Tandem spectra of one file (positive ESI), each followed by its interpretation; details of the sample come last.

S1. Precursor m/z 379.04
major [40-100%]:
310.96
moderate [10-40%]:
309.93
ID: Reads as inorganic or metal-containing ion. This scan alone may not settle the call. tR 1931 s. CE 35.

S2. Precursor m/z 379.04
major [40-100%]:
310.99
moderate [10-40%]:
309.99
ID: Reads as inorganic or metal-containing ion. This scan alone may not settle the call. tR 1933 s. CE 35.

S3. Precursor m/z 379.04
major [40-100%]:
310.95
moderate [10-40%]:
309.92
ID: Reads as inorganic or metal-containing ion. This scan alone may not settle the call. tR 1935 s. CE 35.

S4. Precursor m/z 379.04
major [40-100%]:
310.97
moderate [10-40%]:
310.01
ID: Reads as inorganic or metal-containing ion. This scan alone may not settle the call. tR 1938 s. CE 35.

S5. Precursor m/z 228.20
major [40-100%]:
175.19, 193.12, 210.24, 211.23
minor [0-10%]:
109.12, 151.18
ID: Best ion formula, uncertain: C13H26NO2+. This scan alone may not settle the call. tR 1977 s. CE 35.

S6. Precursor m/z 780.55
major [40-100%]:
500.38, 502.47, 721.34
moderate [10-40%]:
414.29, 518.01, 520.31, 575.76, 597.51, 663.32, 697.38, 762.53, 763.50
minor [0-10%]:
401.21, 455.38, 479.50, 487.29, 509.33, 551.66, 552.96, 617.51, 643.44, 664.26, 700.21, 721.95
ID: Best ion formula, uncertain: C42H80NNaO8P+. Another ion of the same compound would help confirm this. tR 1984 s. CE 35.

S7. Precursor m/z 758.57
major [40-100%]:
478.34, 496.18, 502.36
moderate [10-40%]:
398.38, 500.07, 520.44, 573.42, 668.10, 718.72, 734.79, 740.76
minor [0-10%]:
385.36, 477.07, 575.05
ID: Best ion formula, uncertain: C42H81NO8P+. This scan alone may not settle the call. tR 1997 s. CE 35.

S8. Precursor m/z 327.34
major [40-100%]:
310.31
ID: Likely formula C20H42N2O ([M+H]+, ion C20H43N2O+). tR 2046 s. CE 35.
Structure candidates for C20H42N2O [M+H]+, most likely first: N-(2-aminoethyl)octadecanamide, CCCCCCCCCCCCCCCCCC(=O)NCCN: 0.29; something else: 0.71

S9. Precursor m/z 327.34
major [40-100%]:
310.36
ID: Best ion formula, uncertain: C20H43N2O+. This scan alone may not settle the call. tR 2048 s. CE 35.

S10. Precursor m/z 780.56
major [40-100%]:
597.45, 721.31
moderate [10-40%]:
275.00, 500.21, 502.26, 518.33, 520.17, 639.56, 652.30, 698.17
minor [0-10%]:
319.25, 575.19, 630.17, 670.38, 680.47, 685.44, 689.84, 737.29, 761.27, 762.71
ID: Best ion formula, uncertain: C42H80NNaO8P+. Another ion of the same compound would help confirm this. tR 2102 s. CE 35.

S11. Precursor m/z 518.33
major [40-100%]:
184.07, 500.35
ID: Best ion formula, uncertain: C26H49NO7P+. This scan alone may not settle the call. tR 2155 s. CE 35.

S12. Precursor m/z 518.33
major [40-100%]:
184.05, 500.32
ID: Best ion formula, uncertain: C26H49NO7P+. Likely class: Glycerophospholipids. This scan alone may not settle the call. tR 2158 s. CE 35.

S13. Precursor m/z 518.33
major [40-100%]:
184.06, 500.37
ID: Ion formula C26H49NO7P+; adduct and structure open. This scan alone may not settle the call. tR 2160 s. CE 35.

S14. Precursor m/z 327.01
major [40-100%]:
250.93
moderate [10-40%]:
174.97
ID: Reads as inorganic or metal-containing ion. This scan alone may not settle the call. tR 2176 s. CE 35.

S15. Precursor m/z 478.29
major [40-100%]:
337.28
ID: Best ion formula, uncertain: C23H45NO7P+. tR 2222 s. CE 35.

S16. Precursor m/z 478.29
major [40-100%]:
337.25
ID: A weak lead: LPE 18:2, C23H44NO7P, [M+H]+. This scan alone may not settle the call. tR 2223 s. CE 35.

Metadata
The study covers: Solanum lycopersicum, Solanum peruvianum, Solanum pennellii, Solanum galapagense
MS platform: LTQ-FT (Thermo Fisher Scientific)
Sample metadata: tissue: fruit; cultivar: LA1408; organism: Solanum galapagense
Study: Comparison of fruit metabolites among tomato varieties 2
